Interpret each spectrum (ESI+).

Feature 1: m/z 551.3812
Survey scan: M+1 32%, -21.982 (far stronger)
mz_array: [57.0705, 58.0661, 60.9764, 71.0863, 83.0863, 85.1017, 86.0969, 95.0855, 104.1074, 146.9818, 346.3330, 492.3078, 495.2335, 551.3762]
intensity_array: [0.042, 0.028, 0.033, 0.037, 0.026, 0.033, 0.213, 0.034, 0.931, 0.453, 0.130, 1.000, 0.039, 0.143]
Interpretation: Losses from the precursor: C3H9N to 492.3078. Low-mass fragments fit 104.1074 C5H14NO+, 86.0969 C5H12N+. Eluted at 3.4 min.

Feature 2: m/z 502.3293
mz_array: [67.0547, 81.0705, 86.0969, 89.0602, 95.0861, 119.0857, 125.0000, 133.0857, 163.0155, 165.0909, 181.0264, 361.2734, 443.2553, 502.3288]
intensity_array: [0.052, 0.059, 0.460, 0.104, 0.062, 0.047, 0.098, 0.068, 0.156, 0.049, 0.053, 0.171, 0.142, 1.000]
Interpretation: A weak lead: LPC 18:2, C26H50NO7P, [M+H-H2O]+. The spectrum may be mixed. Eluted at 2.6 min.
Assigned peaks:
m/z 502.3288 precursor
m/z 443.2553 C23H40O6P+ loss of C3H9N
m/z 361.2734 C23H37O3+ loss of C3H12NO3P
m/z 181.0264 C5H10O5P+
m/z 165.0909 C10H13O2+
m/z 163.0155 C5H8O4P+
m/z 125.0000 C2H6O4P+
m/z 119.0857 C9H11+
m/z 95.0861 C7H11+
m/z 86.0969 C5H12N+
m/z 81.0705 C6H9+
m/z 67.0547 C5H7+

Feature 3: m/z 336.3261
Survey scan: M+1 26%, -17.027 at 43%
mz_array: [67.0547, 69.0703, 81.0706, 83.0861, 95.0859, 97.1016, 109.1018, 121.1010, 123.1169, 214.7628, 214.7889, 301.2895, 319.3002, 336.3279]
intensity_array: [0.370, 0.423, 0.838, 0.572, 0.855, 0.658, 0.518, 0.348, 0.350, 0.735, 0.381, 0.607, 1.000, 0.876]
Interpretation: A weak lead: FA 22:2 amide, C22H41NO, [M+H]+. Eluted at 3.1 min.
Assigned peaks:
m/z 336.3279 precursor
m/z 319.3002 C22H39O+ loss of NH3
m/z 301.2895 C22H37+ loss of H2O + NH3
m/z 123.1169 C9H15+
m/z 121.1010 C9H13+
m/z 109.1018 C8H13+
m/z 97.1016 C7H13+
m/z 95.0859 C7H11+
m/z 83.0861 C6H11+
m/z 81.0706 C6H9+
m/z 69.0703 C5H9+
m/z 67.0547 C5H7+

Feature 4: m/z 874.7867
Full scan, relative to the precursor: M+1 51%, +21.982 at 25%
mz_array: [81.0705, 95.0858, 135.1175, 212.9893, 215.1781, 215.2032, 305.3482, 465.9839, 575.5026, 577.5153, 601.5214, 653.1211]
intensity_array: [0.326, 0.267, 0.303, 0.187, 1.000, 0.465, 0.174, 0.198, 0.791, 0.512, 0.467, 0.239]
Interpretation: Ion formula C55H104NO6+; adduct and structure open. Eluted at 3.1 min.

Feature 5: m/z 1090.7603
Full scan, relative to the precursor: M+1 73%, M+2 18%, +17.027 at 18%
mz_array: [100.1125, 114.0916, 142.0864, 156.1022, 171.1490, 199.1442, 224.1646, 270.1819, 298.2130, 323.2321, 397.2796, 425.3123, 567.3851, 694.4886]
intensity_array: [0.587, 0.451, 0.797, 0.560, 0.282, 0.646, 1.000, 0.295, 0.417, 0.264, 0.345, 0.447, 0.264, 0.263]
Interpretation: Ion C55H100N11O11+, likely [M+H]+ of C55H99N11O11; structure open. Eluted at 3.2 min.
Structure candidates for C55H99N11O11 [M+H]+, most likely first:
CCC1NC(=O)CN(C)C(=O)C(C(C)C)N(C)C(=O)C(CC(C)C)N(C)C(=O)C(CC(C)C)N(C)C(=O)C(C)NC(=O)C(C)NC(=O)C(CC(C)C)N(C)C(=O)C(C(C)C)NC(=O)C(CC(C)C)N(C)C(=O)CN(C)C1=O, p=0.17
other, p=0.83
Assigned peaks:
m/z 323.2321 C14H27N8O+
m/z 298.2130 C15H28N3O3+
m/z 270.1819 C13H24N3O3+
m/z 224.1646 C13H22NO2+
m/z 199.1442 C10H19N2O2+
m/z 171.1490 C9H19N2O+
m/z 156.1022 C8H14NO2+
m/z 142.0864 C7H12NO2+
m/z 114.0916 C6H12NO+
m/z 100.1125 C6H14N+

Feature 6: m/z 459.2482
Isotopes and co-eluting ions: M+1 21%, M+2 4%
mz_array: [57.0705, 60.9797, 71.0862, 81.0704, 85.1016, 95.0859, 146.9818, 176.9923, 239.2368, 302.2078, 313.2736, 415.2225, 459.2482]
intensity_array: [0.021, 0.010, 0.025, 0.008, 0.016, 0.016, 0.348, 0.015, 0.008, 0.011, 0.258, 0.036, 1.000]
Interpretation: Ion formula probably C21H41NaO7P+. Eluted at 3.4 min.
Structure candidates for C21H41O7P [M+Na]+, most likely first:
CCCCCCCCCCCCCCCC(=O)OCC(O)COP1(=O)OCCO1 (in silico), p=0.12
other, p=0.88
Assigned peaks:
m/z 459.2482 precursor
m/z 415.2225 C19H37NaO6P+ loss of C2H4O
m/z 313.2736 C19H37O3+ loss of C2H4NaO4P
m/z 176.9923 C3H7NaO5P+
m/z 146.9818 C2H5NaO4P+
m/z 95.0859 C7H11+
m/z 85.1016 C6H13+
m/z 71.0862 C5H11+
m/z 57.0705 C4H9+

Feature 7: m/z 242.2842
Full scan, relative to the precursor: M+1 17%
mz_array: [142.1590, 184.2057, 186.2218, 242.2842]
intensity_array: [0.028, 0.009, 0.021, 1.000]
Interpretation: [M]+ of C16H36N; probably Tetrabutylammonium, CCCC[N+](CCCC)(CCCC)CCCC or a near isomer. Likely class: Organonitrogen compounds. Eluted at 3.2 min.
Structure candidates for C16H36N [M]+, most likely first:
Tetrabutylammonium, CCCC[N+](CCCC)(CCCC)CCCC, p=0.48
other, p=0.52
Assigned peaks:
m/z 242.2842 precursor
m/z 186.2218 C12H28N+ loss of C4H8
m/z 184.2057 C12H26N+ loss of C4H10
m/z 142.1590 C9H20N+ loss of C7H16

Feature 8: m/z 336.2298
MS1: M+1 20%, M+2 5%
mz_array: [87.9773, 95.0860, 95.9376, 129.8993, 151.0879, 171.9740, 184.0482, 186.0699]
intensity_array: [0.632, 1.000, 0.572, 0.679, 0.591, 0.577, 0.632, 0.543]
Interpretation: Ion formula C18H35KNO2+; adduct and structure open. Another ion of the same compound would help confirm this. Eluted at 2.6 min.

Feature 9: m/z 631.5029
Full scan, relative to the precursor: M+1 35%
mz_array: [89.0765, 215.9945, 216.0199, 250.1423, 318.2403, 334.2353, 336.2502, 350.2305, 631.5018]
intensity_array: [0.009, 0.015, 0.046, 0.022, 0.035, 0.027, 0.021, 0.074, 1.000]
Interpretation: Ion formula probably C36H68N2NaO5+. Eluted at 2.9 min.
Assigned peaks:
m/z 631.5018 precursor
m/z 350.2305 C18H33NNaO4+
m/z 334.2353 C18H33NNaO3+
m/z 318.2403 C18H33NNaO2+
m/z 250.1423 C12H21NNaO3+

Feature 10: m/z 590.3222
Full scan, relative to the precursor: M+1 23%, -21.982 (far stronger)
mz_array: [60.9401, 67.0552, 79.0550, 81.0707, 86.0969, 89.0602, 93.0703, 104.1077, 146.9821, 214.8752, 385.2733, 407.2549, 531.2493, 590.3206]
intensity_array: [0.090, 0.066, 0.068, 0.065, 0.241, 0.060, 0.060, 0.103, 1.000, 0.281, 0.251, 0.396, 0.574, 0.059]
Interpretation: A weak lead: LPC 22:6, C30H50NO7P, [M+Na]+. Eluted at 2.2 min.
Assigned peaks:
m/z 590.3206 precursor
m/z 531.2493 C27H41NaO7P+ loss of C3H9N
m/z 407.2549 C18H41NaO6P+ loss of C12H9NO
m/z 146.9821 C2H5NaO4P+
m/z 104.1077 C5H14NO+
m/z 93.0703 C7H9+
m/z 86.0969 C5H12N+
m/z 81.0707 C6H9+
m/z 79.0550 C6H7+
m/z 67.0552 C5H7+

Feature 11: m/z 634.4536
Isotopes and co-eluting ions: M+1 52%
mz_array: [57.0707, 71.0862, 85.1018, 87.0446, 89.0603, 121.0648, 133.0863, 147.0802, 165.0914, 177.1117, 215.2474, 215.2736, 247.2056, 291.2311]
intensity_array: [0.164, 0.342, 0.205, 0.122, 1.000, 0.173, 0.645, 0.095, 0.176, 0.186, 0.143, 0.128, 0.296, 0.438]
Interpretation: Tentatively Nonoxynol-9, CCCCCCCCCc1ccc(OCCOCCOCCOCCOCCOCCOCCOCCOCCO)cc1 (C33H60O10, [M+NH4]+). Eluted at 2.5 min.
Structure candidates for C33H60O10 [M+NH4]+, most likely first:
Nonoxynol-9, CCCCCCCCCc1ccc(OCCOCCOCCOCCOCCOCCOCCOCCOCCO)cc1, p=0.52
CCCCCCC(C)(C)c1ccc(OCCOCCOCCOCCOCCOCCOCCOCCOCCO)cc1, p=0.08
CCC(C)CC(C)(CC)c1ccc(OCCOCCOCCOCCOCCOCCOCCOCCOCCO)cc1, p=0.06
CCC(C)CCC(CC)c1ccc(OCCOCCOCCOCCOCCOCCOCCOCCOCCO)cc1, p=0.06
other, p=0.28
Assigned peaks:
m/z 247.2056 C17H27O+
m/z 165.0914 C10H13O2+
m/z 147.0802 C10H11O+
m/z 133.0863 C6H13O3+
m/z 121.0648 C8H9O+
m/z 89.0603 C4H9O2+
m/z 87.0446 C4H7O2+
m/z 85.1018 C6H13+
m/z 71.0862 C5H11+
m/z 57.0707 C4H9+

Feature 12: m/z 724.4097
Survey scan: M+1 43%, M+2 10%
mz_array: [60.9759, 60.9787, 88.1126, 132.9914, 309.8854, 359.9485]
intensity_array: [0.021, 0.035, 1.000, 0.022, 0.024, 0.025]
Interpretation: Low-mass fragments fit 88.1126 C5H14N+. Tentative formulas, best first: C34H62NO15+ (score 0.11, explains 67%). Eluted at 3.4 min.

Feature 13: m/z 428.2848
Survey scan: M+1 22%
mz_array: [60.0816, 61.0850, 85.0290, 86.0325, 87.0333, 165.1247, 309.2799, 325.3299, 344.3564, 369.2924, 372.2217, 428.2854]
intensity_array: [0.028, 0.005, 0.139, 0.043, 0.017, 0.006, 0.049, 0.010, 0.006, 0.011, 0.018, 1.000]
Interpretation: Low-mass fragments fit 85.0290 C4H5O2+, 60.0816 C3H10N+. Eluted at 3.2 min.

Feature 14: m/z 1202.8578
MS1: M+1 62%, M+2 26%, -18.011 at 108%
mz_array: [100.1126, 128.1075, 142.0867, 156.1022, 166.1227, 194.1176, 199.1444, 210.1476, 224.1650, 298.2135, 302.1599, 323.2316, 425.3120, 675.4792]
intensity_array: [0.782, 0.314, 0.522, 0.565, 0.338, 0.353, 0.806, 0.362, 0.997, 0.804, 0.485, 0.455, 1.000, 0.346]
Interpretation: Low-mass fragments fit 156.1022 C8H14NO2+, 142.0867 C7H12NO2+, 128.1075 C7H14NO+, 100.1126 C6H14N+. Eluted at 2.9 min.

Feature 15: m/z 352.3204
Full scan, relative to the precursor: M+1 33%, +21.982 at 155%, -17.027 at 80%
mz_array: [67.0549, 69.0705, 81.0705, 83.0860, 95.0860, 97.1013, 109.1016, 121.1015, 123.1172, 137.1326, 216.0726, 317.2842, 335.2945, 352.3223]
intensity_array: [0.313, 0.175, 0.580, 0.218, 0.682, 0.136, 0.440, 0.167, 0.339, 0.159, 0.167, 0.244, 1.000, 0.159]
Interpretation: A weak lead: FA 22:3, C22H38O2, [M+NH4]+. Eluted at 3.5 min.
Assigned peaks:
m/z 352.3223 precursor
m/z 335.2945 C22H39O2+ loss of NH3
m/z 317.2842 C22H37O+ loss of H2O + NH3
m/z 137.1326 C10H17+
m/z 123.1172 C9H15+
m/z 121.1015 C9H13+
m/z 109.1016 C8H13+
m/z 97.1013 C7H13+
m/z 95.0860 C7H11+
m/z 83.0860 C6H11+
m/z 81.0705 C6H9+
m/z 69.0705 C5H9+
m/z 67.0549 C5H7+

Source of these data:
Source: Mus musculus
Mass spectrometer: Thermo Q Exactive HF-X Orbitrap
Material: liver
Strain: C57BL/6J
Extract: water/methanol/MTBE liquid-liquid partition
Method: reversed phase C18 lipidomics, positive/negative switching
Genotype: p53 K316P mutant
Sample: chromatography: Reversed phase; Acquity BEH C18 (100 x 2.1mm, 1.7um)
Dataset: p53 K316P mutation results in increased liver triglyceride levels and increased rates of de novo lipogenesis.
